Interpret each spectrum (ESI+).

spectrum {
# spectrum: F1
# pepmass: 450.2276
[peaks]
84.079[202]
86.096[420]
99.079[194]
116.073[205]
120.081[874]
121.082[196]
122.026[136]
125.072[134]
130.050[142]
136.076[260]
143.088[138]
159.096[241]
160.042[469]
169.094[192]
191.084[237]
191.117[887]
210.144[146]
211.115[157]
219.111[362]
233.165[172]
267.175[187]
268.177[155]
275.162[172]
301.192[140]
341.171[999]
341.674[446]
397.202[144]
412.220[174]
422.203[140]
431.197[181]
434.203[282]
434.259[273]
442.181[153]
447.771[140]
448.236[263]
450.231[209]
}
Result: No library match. Formula: undetermined. Fragments with one fitting formula: 125.072 C6H9N2O+, 86.096 C5H12N+, 84.079 C5H10N+. Retention time: 4.0 min.

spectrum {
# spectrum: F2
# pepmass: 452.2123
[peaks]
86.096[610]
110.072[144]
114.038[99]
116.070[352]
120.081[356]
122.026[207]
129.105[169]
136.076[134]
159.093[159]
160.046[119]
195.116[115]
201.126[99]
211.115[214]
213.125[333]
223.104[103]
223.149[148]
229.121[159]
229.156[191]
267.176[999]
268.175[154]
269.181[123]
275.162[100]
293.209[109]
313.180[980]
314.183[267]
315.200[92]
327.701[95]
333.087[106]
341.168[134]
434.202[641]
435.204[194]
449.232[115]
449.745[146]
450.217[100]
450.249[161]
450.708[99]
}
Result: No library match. Formula: undetermined. Mass differences fit H2O to 434.202. Fragments with one fitting formula: 116.070 C5H10NO2+, 86.096 C5H12N+. Retention time: 3.5 min.

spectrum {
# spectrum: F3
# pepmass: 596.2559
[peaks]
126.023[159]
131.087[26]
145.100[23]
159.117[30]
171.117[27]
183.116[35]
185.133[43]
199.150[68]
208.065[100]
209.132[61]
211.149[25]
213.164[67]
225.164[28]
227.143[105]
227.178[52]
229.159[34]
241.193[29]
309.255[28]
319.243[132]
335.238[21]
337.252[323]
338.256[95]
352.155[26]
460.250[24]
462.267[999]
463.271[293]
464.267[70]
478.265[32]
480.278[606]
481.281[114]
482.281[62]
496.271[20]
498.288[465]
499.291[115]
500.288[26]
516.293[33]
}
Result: Tentatively 3-Sulfocholyltaurine, CC(CCC(=O)NCCS(=O)(=O)O)C1CCC2C3C(O)CC4CC(OS(=O)(=O)O)CCC4(C)C3CC(O)C12C or a related isomer (C26H45NO10S2, [M+H]+). Class: Steroids and steroid derivatives. Retention time: 3.6 min.
Peak formulas, by exact mass: 498.288 C26H44NO6S+ (loss of H2O4S); 227.178 C17H23+; 227.143 C16H19O+; 213.164 C16H21+; 209.132 C16H17+; 208.065 C7H14NO4S+; 199.150 C12H23S+; 185.133 C14H17+; 126.023 C2H8NO3S+
Ranked candidates for C26H45NO10S2 [M+H]+: 3-Sulfocholyltaurine, CC(CCC(=O)NCCS(=O)(=O)O)C1CCC2C3C(O)CC4CC(OS(=O)(=O)O)CCC4(C)C3CC(O)C12C 32%; CC(CCC(=O)NCCS(=O)(=O)O)C1CCC2C3C(OS(=O)(=O)O)CC4CC(O)CCC4(C)C3CC(O)C12C 7%; CC(CCC(=O)NCCS(=O)(=O)O)C1CCC2C3C(OS(=O)(=O)O)C(O)C4CC(O)CCC4(C)C3CCC12C 3%; other 58%

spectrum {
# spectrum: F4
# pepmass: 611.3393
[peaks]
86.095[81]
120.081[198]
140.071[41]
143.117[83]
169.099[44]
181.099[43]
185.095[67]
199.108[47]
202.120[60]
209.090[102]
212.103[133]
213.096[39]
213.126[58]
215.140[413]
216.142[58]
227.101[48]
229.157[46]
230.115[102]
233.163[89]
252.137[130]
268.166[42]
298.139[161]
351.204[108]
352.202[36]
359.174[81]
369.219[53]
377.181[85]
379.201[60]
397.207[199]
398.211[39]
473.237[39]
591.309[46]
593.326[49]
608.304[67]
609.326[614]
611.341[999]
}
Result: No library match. Formula: undetermined. Fragments with one fitting formula: 120.081 C8H10N+, 86.095 C5H12N+. Retention time: 2.6 min.

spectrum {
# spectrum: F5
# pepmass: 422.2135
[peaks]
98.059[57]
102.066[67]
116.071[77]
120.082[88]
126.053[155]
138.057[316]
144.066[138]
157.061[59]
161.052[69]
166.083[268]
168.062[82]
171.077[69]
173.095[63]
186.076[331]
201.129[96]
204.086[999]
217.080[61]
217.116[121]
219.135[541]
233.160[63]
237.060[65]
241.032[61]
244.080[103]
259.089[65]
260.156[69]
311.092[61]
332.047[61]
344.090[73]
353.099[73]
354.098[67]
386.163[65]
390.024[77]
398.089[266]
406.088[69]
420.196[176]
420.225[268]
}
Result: Ion C17H32N3O9+, likely [M+H]+ of C17H31N3O9; structure open. This scan alone may not settle the call. Retention time: 1.0 min.
Peak formulas, by exact mass: 241.032 C5H9N2O9+ (loss of C12H23N); 237.060 C8H13O8+ (loss of C9H19N3O); 219.135 C9H19N2O4+; 217.116 C9H17N2O4+; 217.080 C8H13N2O5+; 204.086 C8H14NO5+; 201.129 C14H17O+; 186.076 C8H12NO4+; 173.095 C12H13O+; 171.077 C7H11N2O3+; 168.062 C3H10N3O5+; 166.083 C4H12N3O4+; 157.061 C6H9N2O3+; 144.066 C6H10NO3+; 138.057 C7H8NO2+; 120.082 C8H10N+; 116.071 C5H10NO2+; 102.066 C3H8N3O+; 98.059 C5H8NO+
Ranked candidates for C17H31N3O9 [M+H]+: CC(=O)NC1C(OC(C)C(N)C(=O)NC(C(=O)O)C(C)C)OC(CO)C(O)C1O (in silico) 12%; other 88%

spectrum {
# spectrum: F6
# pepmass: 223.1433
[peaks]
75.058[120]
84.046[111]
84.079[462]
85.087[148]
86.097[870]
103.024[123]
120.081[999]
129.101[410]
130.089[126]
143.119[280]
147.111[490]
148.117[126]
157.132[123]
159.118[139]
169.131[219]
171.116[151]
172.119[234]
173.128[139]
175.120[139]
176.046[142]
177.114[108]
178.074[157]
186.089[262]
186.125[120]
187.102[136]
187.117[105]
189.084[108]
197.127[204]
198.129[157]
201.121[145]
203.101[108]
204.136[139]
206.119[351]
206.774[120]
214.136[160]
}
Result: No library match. Formula candidates: C12H19N2O2+ 0.90. The first would be C12H18N2O2 as [M+H]+. Assuming C12H19N2O2+: fragment formulas: 206.119 C12H16NO2+, 197.127 C10H17N2O2+, 173.128 C8H17N2O2+, 157.132 C8H17N2O+, 147.111 C6H15N2O2+, 143.119 C7H15N2O+, 129.101 C6H13N2O+, 120.081 C8H10N+, 86.097 C5H12N+, 84.079 C5H10N+, 84.046 C4H6NO+. Retention time: 1.5 min.

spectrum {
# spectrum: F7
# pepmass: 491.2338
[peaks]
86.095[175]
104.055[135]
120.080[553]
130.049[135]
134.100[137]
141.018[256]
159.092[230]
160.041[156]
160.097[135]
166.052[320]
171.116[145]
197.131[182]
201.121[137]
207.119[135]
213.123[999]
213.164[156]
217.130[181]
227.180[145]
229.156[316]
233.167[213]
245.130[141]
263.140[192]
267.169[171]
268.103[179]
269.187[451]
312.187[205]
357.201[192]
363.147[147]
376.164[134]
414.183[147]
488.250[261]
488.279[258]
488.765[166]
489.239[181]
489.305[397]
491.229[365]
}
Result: Tentative composition C24H35N4O5S+. This spectrum alone may not be enough to confirm it. Retention time: 4.0 min.
Peak formulas, by exact mass: 491.229 precursor; 414.183 C22H28N3O3S+ (loss of C2H7NO2); 376.164 C22H22N3O3+ (loss of C2H13NO2S); 363.147 C17H23N4O3S+ (loss of C7H12O2); 357.201 C21H29N2OS+ (loss of C3H6N2O4); 267.169 C14H23N2O3+; 229.156 C11H21N2O3+; 217.130 C8H17N4O3+; 213.164 C16H21+; 213.123 C10H17N2O3+; 207.119 C13H19S+; 201.121 C9H17N2O3+; 197.131 C15H17+; 171.116 C13H15+; 166.052 C5H12NO3S+; 160.097 C7H14NO3+; 159.092 C10H11N2+; 141.018 C6H5O4+; 134.100 C6H16NS+; 130.049 C5H8NO3+; 120.080 C8H10N+; 86.095 C5H12N+

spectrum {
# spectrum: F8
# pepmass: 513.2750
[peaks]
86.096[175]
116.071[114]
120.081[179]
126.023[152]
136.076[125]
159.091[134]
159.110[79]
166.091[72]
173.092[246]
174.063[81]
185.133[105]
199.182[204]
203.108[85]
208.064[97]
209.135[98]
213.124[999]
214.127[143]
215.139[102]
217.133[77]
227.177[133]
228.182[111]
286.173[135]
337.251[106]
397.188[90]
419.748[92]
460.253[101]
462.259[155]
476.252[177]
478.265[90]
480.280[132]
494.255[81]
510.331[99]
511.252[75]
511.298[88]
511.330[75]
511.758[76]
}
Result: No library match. Formula: undetermined. Fragments with one fitting formula: 116.071 C5H10NO2+, 86.096 C5H12N+. Retention time: 3.5 min.

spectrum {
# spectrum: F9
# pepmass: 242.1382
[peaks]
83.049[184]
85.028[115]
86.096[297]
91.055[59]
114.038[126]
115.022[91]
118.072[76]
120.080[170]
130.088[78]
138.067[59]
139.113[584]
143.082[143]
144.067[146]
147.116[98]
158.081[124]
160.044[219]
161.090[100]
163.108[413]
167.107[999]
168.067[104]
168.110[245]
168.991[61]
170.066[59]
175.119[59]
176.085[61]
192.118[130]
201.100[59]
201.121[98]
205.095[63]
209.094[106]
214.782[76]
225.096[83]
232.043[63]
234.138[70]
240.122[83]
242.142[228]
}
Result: Tentative composition C12H20NO4+. Class: Carboxylic acids and derivatives. Retention time: 3.0 min.
Peak formulas, by exact mass: 168.067 C8H10NO3+ (loss of C4H10O); 167.107 C10H15O2+ (loss of C2H5NO2); 158.081 C7H12NO3+ (loss of C5H8O); 147.116 C11H15+ (loss of CH5NO4); 139.113 C9H15O+ (loss of C3H5NO3); 120.080 C8H10N+ (loss of C4H10O4); 91.055 C7H7+ (loss of C5H13NO4); 86.096 C5H12N+ (loss of C7H8O4); 85.028 C4H5O2+ (loss of C8H15NO2); 83.049 C5H7O+ (loss of C7H13NO3)

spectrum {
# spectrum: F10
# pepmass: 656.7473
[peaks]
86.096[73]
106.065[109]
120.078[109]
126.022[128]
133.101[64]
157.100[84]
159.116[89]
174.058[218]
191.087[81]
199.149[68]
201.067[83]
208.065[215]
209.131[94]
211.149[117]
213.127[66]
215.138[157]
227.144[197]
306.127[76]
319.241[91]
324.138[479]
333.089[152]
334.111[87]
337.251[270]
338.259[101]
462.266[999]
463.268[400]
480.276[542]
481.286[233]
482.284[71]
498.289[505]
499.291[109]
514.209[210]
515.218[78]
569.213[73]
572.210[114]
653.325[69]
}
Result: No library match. Formula: undetermined. Fragments with one fitting formula: 86.096 C5H12N+. Retention time: 4.1 min.

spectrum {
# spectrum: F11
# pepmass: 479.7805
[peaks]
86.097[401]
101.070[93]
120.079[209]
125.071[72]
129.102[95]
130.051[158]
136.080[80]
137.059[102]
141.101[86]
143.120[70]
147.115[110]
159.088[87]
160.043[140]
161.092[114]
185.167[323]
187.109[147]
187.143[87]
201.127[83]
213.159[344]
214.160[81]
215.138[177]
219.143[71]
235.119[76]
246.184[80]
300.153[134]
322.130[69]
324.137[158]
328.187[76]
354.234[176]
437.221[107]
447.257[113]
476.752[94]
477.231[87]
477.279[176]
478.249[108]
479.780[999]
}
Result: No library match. Formula: undetermined. Fragments with one fitting formula: 101.070 C4H9N2O+, 86.097 C5H12N+. Retention time: 3.1 min.

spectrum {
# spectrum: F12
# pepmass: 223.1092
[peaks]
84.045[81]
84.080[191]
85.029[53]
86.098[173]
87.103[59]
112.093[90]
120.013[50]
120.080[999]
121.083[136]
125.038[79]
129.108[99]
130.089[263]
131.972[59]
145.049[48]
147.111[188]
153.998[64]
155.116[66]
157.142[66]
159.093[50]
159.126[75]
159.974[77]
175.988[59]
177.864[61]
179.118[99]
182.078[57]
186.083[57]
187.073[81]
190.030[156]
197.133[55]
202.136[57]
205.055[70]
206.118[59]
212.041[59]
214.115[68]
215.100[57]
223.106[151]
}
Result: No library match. Formula candidates: C11H15N2O3+ 0.12. Fragments with one fitting formula: 147.111 C6H15N2O2+, 86.098 C5H12N+, 84.080 C5H10N+. Retention time: 1.3 min.

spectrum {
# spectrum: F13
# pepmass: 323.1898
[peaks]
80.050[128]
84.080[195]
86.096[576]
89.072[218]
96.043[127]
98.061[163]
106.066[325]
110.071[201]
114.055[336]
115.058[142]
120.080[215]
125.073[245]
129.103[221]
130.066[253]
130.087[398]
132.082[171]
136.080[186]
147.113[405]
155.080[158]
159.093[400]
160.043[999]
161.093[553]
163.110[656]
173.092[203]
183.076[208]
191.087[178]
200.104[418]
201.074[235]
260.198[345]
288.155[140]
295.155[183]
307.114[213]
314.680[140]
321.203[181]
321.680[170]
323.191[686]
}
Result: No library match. Formula: undetermined. Fragments with one fitting formula: 130.066 C9H8N+, 89.072 C3H9N2O+, 86.096 C5H12N+, 84.080 C5H10N+, 80.050 C5H6N+. Retention time: 3.1 min.

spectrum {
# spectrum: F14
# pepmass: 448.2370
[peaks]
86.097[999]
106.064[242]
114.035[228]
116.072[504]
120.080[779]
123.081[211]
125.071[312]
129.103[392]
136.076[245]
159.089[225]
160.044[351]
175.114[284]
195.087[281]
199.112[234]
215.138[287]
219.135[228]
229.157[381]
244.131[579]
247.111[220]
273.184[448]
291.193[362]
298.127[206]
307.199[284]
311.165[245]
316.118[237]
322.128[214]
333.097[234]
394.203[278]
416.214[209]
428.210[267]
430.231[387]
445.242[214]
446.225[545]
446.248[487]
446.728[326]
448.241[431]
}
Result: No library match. Formula: undetermined. Mass differences fit 3 H2O to 394.203. Fragments with one fitting formula: 116.072 C5H10NO2+, 86.097 C5H12N+. Retention time: 3.0 min.

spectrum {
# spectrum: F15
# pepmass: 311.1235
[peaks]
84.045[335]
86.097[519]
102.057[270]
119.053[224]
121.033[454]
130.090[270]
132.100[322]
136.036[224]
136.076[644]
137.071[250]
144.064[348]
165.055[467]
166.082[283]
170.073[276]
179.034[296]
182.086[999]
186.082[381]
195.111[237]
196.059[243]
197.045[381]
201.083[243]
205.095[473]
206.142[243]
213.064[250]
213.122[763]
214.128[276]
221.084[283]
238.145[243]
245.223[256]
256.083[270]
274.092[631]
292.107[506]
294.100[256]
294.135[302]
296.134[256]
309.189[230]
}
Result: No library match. Formula: undetermined. Fragments with one fitting formula: 86.097 C5H12N+, 84.045 C4H6NO+. Retention time: 1.0 min.

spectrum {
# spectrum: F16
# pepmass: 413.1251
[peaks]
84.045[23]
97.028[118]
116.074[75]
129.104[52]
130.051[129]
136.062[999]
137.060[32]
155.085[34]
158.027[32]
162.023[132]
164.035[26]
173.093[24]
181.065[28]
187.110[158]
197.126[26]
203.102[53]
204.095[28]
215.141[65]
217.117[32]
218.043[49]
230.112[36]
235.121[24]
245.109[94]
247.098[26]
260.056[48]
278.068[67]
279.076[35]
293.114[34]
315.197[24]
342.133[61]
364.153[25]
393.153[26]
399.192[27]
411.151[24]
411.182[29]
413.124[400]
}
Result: Ion C15H21N6O6S+, likely [M+H]+ of C15H20N6O6S; structure open. Class: 5'-deoxyribonucleosides. This scan alone may not settle the call. Retention time: 1.6 min.
Peak formulas, by exact mass: 413.124 precursor; 162.023 C5H8NO3S+; 130.051 C5H8NO3+; 129.104 C6H13N2O+; 97.028 C5H5O2+
Ranked candidates for C15H20N6O6S [M+H]+: CC(=O)NC(CSCC1OC(n2cnc3c(N)ncnc32)C(O)C1O)C(=O)O (in silico) 17%; other 83%

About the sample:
Source: Mus musculus
Mass spectrometer: maXis
Sample metadata: method: reverse phase C18, ESI positive, maXis Impact HD; antibiotics: ampicillin, vancomycin, neomycin, metronidazole; treatment: high-fat diet; health: NASH, obesity, HCC,CD8KO, ABX; extract: ethanol-water (9:1); genotype: Cd8a knockout; time: 11 months; material: feces; strain: C57Bl/6
Study: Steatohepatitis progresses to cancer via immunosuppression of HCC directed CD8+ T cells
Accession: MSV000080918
